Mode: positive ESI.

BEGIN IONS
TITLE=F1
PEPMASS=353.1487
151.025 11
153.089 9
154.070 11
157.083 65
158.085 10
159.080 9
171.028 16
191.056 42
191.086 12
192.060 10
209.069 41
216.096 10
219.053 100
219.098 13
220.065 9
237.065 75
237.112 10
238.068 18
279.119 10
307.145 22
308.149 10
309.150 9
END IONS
Tentative composition C20H21N2O4+. This scan alone may not settle the call. (p = 0.70). Elutes at 190 s.
Peak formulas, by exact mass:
  159.080 C11H11O+
  191.086 C15H11+
  237.065 C14H9N2O2+
  237.112 C13H17O4+
  307.145 C19H19N2O2+ (CH2O2 lost)

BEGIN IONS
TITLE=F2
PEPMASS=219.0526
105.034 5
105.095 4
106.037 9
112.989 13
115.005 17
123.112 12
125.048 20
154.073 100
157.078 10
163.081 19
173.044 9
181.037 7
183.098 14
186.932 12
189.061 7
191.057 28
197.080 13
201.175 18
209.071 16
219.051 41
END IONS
Tentative formulas, best first: C8H12ClN2O3+, score 0.13. Neutral losses: CO to 191.057. Elutes at 175 s.

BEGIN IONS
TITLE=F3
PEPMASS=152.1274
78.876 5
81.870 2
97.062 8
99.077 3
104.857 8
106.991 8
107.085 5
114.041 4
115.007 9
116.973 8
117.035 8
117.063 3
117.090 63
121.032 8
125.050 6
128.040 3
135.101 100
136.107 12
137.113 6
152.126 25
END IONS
Neutral losses: NH3 to 135.101, H2O + NH3 to 117.090. Fragments with one fitting formula: 135.101 C6H15O3+. Elutes at 176 s.

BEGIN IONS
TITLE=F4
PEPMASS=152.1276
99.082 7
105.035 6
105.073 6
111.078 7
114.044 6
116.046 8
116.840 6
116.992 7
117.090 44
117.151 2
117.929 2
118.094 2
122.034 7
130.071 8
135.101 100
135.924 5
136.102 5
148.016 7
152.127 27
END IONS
Likely formula C6H14O3 ([M+NH4]+, ion C6H18NO3+). This scan alone may not settle the call. (p = 0.76). Elutes at 157 s.
Peak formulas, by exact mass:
  99.082 C6H11O+ (2 H2O + NH3 lost)
  117.090 C6H13O2+ (H2O + NH3 lost)
  135.101 C6H15O3+ (NH3 lost)
  152.127 C6H18NO3+ (precursor)
Ranked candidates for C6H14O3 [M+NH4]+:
  12% 1,1'-oxydi-2-propanol, CC(O)COCC(C)O
  9% poly(propylene glycol) macromolecule, CC(O)COC(C)CO
  5% 3-(3-hydroxypropoxy)propan-1-ol, OCCCOCCCO
  74% none of these

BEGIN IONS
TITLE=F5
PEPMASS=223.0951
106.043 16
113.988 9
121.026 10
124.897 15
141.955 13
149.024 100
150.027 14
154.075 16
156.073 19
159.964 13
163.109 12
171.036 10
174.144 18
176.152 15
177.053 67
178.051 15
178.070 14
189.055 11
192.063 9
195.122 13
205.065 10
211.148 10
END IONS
Composition C12H15O4+; not identified further. This scan alone may not settle the call. Elutes at 156 s.

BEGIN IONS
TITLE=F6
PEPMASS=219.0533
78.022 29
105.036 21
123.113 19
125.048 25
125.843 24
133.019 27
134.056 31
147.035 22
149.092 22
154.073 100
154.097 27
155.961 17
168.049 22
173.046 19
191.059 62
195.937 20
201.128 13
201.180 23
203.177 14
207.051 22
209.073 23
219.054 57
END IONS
Tentative composition C14H7N2O+. Possibly formed in the source. Some main peaks are unassigned, so the spectrum may be mixed. Elutes at 158 s.

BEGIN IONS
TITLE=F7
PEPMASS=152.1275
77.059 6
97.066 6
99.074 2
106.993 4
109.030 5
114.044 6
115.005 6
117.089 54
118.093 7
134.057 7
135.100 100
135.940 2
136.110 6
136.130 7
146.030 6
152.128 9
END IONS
Tentative composition C6H18NO3+. This ion alone may not settle the call. (p = 0.66). Elutes at 185 s.
Peak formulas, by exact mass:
  77.059 C3H9O2+ (C3H9NO lost)
  135.100 C6H15O3+ (NH3 lost)
  152.128 C6H18NO3+ (precursor)

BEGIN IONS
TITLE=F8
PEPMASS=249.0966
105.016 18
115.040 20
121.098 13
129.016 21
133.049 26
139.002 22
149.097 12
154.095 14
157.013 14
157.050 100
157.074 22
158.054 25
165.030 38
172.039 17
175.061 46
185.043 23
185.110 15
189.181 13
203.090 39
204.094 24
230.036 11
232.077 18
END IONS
Likely formula C10H16O7 ([M+H]+, ion C10H17O7+). Some main peaks are unassigned, so the spectrum may be mixed. Elutes at 172 s.

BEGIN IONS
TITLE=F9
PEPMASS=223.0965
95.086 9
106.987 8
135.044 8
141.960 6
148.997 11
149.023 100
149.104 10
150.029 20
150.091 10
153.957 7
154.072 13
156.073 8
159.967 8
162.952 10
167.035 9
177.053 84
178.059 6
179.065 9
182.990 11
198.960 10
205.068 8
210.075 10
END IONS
Tentatively Diethyl phthalate, CCOC(=O)c1ccccc1C(=O)OCC (C12H14O4, [M+H]+). Some main peaks are unassigned, so the spectrum may be mixed. Elutes at 165 s.

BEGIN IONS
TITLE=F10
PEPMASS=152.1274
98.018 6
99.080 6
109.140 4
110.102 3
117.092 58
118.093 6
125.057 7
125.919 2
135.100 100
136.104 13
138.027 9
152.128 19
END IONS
Likely formula C6H14O3 ([M+NH4]+, ion C6H18NO3+). Class: Organooxygen compounds. (p = 0.80). Elutes at 190 s.
Peak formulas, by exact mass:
  99.080 C6H11O+ (2 H2O + NH3 lost)
  117.092 C6H13O2+ (H2O + NH3 lost)
  135.100 C6H15O3+ (NH3 lost)
  152.128 C6H18NO3+ (precursor)
Ranked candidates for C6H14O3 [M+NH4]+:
  17% 1,1'-oxydi-2-propanol, CC(O)COCC(C)O
  12% poly(propylene glycol) macromolecule, CC(O)COC(C)CO
  7% 3-(3-hydroxypropoxy)propan-1-ol, OCCCOCCCO
  64% none of these

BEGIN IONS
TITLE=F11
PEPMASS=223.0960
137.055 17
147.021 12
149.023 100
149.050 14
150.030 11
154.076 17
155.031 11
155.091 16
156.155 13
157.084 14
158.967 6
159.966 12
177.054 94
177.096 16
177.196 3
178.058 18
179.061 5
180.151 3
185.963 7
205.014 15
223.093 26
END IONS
Likely formula C12H14O4 ([M+H]+, ion C12H15O4+). This scan alone may not settle the call. (p = 0.77). Elutes at 157 s.
Peak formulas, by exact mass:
  149.023 C8H5O3+ (C4H10O lost)
  177.054 C10H9O3+ (C2H6O lost)
Ranked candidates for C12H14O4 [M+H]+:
  36% Diethyl phthalate, CCOC(=O)c1ccccc1C(=O)OCC
  64% none of these

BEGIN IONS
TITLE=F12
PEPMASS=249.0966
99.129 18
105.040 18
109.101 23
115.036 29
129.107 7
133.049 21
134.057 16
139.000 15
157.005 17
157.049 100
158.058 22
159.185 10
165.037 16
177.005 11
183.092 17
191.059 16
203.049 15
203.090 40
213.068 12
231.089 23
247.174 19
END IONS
Tentative composition C10H17O7+. This scan alone may not settle the call. Elutes at 169 s.

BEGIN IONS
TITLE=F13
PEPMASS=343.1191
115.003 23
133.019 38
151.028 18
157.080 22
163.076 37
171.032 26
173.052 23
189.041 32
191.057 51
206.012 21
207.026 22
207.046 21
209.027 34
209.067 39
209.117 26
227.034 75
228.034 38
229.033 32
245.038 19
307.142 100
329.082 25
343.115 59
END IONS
Neutral losses: HCl to 307.142. Fragments with one fitting formula: 115.003 C4H3O4+. Elutes at 181 s.

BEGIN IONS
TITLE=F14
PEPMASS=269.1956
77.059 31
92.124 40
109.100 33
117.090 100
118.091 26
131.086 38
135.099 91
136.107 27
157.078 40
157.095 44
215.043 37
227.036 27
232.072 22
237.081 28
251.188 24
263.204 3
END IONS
The ion at 135.099 would be the monomer if this is a proton-bound dimer. Fragments with one fitting formula: 77.059 C3H9O2+. Elutes at 156 s.

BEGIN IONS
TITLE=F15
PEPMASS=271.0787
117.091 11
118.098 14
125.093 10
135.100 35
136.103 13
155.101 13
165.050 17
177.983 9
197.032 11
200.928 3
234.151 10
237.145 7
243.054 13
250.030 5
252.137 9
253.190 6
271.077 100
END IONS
Tentative composition C10H16NaO7+. This ion alone may not settle the call. Elutes at 173 s.

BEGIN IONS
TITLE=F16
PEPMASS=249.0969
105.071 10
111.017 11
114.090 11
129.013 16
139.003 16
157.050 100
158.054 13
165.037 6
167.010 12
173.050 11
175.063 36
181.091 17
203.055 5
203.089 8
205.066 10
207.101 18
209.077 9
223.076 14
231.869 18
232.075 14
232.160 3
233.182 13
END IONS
Tentative composition C10H17O7+. Some main peaks are unassigned, so the spectrum may be mixed. Elutes at 171 s.

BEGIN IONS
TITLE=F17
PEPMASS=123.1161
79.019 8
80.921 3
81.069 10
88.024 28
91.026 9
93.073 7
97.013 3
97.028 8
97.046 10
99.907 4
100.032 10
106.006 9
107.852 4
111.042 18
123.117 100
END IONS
Tentative composition C9H15+. This spectrum alone may not be enough to confirm it. Elutes at 182 s.

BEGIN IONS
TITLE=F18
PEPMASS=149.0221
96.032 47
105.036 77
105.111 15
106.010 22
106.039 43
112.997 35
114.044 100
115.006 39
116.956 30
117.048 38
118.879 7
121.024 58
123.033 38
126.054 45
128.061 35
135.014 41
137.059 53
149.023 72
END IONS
Tentative composition C8H5O3+. Possibly formed in the source. Some main peaks are unassigned, so the spectrum may be mixed. Elutes at 159 s.

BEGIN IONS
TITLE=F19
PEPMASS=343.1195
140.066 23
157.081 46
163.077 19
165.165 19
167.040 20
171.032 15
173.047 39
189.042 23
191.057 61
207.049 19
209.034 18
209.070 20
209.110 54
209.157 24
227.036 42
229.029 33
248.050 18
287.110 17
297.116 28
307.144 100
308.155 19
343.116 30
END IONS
Neutral losses: HCl to 307.144. Fragments with one fitting formula: 165.165 C12H21+. Elutes at 168 s.

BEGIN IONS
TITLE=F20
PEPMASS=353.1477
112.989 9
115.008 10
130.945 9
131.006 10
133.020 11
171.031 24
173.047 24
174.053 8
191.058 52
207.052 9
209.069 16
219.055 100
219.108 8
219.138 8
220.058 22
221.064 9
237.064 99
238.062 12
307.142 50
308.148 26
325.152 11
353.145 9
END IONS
Tentative composition C20H21N2O4+. (p = 0.71). Elutes at 157 s.
Peak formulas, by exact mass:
  237.064 C14H9N2O2+
  307.142 C19H19N2O2+ (CH2O2 lost)
  325.152 C19H21N2O3+ (CO lost)

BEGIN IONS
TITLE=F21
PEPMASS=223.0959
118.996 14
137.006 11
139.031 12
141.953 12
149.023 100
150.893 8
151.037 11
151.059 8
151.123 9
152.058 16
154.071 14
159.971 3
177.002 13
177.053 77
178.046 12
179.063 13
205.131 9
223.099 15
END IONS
Likely formula C12H14O4 ([M+H]+, ion C12H15O4+). (p = 0.83). Elutes at 159 s.
Peak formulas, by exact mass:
  149.023 C8H5O3+ (C4H10O lost)
  177.053 C10H9O3+ (C2H6O lost)
Ranked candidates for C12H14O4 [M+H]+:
  44% Diethyl phthalate, CCOC(=O)c1ccccc1C(=O)OCC
  3% Monobutyl phthalate, CCCCOC(=O)c1ccccc1C(=O)O
  53% none of these

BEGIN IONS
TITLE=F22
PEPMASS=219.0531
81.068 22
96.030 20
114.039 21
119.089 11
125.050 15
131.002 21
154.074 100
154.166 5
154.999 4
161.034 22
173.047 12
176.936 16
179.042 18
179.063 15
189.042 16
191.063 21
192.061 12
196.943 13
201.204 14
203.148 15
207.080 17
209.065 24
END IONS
Neutral losses: CH2O to 189.042, CH2O2 to 173.047. Elutes at 164 s.

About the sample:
Species named by the depositors: Homo sapiens
Mass spectrometer: maXis
Preparation in this study: Products extracted in 50:50 ethanol/water, dried, resuspended with internal standards (fluconazole, amitriptyline); UPLC C18 column, maXis Q-TOF, positive ESI, data-dependent MS/MS, m/z 80-2000.
Material: personal beauty product
Method: UPLC-Q-TOF maXis positive mode
Title: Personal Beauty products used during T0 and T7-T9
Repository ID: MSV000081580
